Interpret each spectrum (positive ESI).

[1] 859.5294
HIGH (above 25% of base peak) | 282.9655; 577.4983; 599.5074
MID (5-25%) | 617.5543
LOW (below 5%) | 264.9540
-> Ion formula probably C43H81NaO13P+. A better scan would help confirm this. Retention 16.9 min.

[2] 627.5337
HIGH (above 25% of base peak) | 95.0852 [C7H11+]; 341.3049 [C21H41O3+]; 627.5350 [precursor]
MID (5-25%) | 91.0539 [C7H7+]; 93.0695 [C7H9+]; 97.1009 [C7H13+]; 105.0697 [C8H9+]; 109.1010 [C8H13+]; 119.0854 [C9H11+]; 121.1011 [C9H13+]; 123.1168 [C9H15+]; 133.1012 [C10H13+]; 203.1793 [C15H23+]; 395.3156 [C24H43O4+]
-> Ion formula probably C41H71O4+. Retention 17.3 min.

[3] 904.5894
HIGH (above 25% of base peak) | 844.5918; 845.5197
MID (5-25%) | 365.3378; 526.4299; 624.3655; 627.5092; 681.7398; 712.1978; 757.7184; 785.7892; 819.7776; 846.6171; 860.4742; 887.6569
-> Ion formula probably C47H87NO13P+. Retention 17.3 min.

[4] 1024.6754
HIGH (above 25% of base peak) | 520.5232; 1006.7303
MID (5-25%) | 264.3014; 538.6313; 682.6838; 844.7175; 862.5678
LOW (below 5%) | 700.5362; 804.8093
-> Ion formula probably C52H98NO18+. A better scan would help confirm this. Much of the strong signal is not assigned to this ion. Retention 17.8 min.

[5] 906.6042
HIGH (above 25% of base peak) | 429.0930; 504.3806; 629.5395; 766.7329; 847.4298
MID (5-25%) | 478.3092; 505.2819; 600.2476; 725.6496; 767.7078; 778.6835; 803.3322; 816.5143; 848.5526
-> Ion formula probably C47H89NO13P+. This ion alone may not settle the call. Much of the strong signal is not assigned to this ion. Retention 18.0 min.

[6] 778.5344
HIGH (above 25% of base peak) | 146.9818 [C2H5NaO4P+]; 573.4876; 595.4696
MID (5-25%) | 184.0732; 313.2737 [C19H37O3+]; 463.2213 [C23H37NaO6P+]; 719.4626 [C39H69NaO8P+ loss of C3H9N]
LOW (below 5%) | 163.1483; 441.2379; 778.5355 [precursor]
-> Ion formula probably C42H78NNaO8P+. Estimated probability 0.51. Retention 18.0 min.

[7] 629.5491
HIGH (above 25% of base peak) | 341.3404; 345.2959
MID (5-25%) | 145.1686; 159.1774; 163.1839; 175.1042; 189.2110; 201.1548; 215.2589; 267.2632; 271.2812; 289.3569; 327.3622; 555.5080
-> Ion formula probably C41H73O4+. A better scan would help confirm this. Retention 18.1 min.

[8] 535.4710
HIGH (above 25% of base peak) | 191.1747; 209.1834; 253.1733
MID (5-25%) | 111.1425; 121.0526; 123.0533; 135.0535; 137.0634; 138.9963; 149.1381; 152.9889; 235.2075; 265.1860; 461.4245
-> Ion formula C34H63O4+; adduct and structure open. A better scan would help confirm this. Retention 18.1 min.

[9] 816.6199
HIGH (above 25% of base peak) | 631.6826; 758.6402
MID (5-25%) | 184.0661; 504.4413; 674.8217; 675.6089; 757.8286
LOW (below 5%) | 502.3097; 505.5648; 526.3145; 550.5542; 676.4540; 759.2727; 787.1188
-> Ion formula probably C44H87N3O8P+. This ion alone may not settle the call. Retention 19.3 min.

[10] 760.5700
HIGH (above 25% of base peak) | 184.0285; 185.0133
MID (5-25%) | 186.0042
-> Ion formula probably C45H78NO8+. A better scan would help confirm this. Much of the strong signal is not assigned to this ion. Retention 19.4 min.

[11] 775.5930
HIGH (above 25% of base peak) | 146.9818; 570.5472 [C35H72NO4+]; 592.5297 [C37H70NO4+ loss of C5H14NO4P]
MID (5-25%) | 184.0734 [C5H15NO4P+]; 474.2975 [C24H45NO6P+]; 716.5225 [C39H75NO8P+ loss of C3H9N]; 775.5953 [precursor]
LOW (below 5%) | 225.2214; 272.2965; 427.2225
-> Ion formula probably C42H84N2O8P+. A better scan would help confirm this. Estimated probability 0.70. Retention 19.5 min.

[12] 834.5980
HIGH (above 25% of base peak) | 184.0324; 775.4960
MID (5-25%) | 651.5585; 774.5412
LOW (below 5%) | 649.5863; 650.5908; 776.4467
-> Ion formula probably C48H85NO8P+. A better scan would help confirm this. Retention 19.9 min.

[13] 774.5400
HIGH (above 25% of base peak) | 385.3047; 390.3049
MID (5-25%) | 184.0763 [C12H10NO+]; 756.5670
LOW (below 5%) | 185.0799; 633.6686; 649.5464; 650.5890
-> Ion formula probably C45H77NO7P+. Retention 20.0 min.

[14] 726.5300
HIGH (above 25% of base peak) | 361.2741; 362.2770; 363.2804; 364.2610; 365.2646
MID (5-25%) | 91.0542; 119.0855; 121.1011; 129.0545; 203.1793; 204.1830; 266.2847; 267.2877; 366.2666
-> Small ions: 129.0545 C6H9O3+, 121.1011 C9H13+, 119.0855 C9H11+, 91.0542 C7H7+. Often a marker: 91.0542 (benzyl or tropylium); isomers are possible. Retention 20.3 min.

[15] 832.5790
HIGH (above 25% of base peak) | 146.9818 [C2H5NaO4P+]; 649.5160
MID (5-25%) | 341.3049 [C21H41O3+]; 627.5352 [C41H71O4+]; 773.5091 [C43H75NaO8P+ loss of C3H9N]
LOW (below 5%) | 489.2373; 832.5839 [precursor]
-> Tentatively the lipid PC 38:4 (C46H84NO8P, [M+Na]+). Estimated probability 0.50. Retention 20.8 min.

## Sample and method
Sample origin: Homo sapiens
Acquired on: LTQ Velos ETD
Preparation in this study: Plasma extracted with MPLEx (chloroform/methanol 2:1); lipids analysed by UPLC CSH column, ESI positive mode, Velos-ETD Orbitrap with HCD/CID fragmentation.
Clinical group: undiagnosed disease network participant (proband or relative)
Method: LC-MS/MS lipidomics, positive mode
Material: blood plasma
Project: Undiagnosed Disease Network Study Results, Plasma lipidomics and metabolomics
